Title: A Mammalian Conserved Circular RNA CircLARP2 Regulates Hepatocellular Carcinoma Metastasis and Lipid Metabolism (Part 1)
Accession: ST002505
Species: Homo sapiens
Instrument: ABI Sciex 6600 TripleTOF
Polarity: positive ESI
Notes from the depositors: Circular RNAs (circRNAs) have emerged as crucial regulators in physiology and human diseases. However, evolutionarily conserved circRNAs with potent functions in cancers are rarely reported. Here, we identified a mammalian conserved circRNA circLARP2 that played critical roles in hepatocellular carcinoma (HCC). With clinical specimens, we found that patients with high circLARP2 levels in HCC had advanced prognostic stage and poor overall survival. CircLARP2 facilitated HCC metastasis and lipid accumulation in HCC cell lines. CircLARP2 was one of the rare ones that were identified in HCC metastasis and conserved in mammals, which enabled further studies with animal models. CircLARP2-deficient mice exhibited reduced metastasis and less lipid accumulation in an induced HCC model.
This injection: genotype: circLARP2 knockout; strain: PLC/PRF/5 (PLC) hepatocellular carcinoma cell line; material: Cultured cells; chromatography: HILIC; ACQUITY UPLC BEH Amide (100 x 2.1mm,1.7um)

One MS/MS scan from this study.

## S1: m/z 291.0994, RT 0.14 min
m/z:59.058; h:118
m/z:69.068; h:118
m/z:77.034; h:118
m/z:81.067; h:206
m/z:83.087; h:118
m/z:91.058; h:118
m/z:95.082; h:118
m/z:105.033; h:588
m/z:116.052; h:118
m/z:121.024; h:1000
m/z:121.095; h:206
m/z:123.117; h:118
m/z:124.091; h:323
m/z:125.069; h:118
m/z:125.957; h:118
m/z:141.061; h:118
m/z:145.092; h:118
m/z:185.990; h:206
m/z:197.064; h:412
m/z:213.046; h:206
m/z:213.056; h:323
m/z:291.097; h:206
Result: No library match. No formula scored well. By mass alone: 123.117 C9H15+, 121.095 C4H13N2O2+, 69.068 C5H9+. The spectrum may be mixed.
